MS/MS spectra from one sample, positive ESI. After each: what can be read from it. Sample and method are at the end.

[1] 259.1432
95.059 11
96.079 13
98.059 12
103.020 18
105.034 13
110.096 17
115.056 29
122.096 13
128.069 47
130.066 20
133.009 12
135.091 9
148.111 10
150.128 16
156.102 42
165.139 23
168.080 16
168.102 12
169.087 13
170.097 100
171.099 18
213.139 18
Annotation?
Precursor loses CH2O2 to 213.139, C3H9NO2 to 168.080. Low-mass fragments fit 165.139 C10H17N2+, 150.128 C10H16N+, 122.096 C8H12N+. Ranked ion formulas (unconfirmed): C15H19N2O2+ (81% of fragment height). Top candidate: [M+H]+ of C15H18N2O2. Eluted at 2.6 min.

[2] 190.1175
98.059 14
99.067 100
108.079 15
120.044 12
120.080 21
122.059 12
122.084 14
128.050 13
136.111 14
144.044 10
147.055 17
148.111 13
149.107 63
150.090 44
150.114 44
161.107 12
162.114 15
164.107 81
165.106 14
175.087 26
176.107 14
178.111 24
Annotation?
No confident match or formula. Eluted at 2.7 min.

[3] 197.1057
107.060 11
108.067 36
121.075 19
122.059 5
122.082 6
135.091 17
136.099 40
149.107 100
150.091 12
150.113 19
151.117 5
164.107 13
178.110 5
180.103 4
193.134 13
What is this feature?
Ranked ion formulas (unconfirmed): C13H13N2+ (63% of fragment height). Top candidate: [M+H]+ of C13H12N2. Eluted at 2.7 min.

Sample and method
Species: Photorhabdus or Xenorhabdus
Instrument: impact
Preparation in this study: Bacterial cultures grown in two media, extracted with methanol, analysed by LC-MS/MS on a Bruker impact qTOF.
Method: Bruker impact qTOF LC-MS/MS
Extract: methanol
Material: bacterial culture extract
Project: PhotoXeno Thai screen
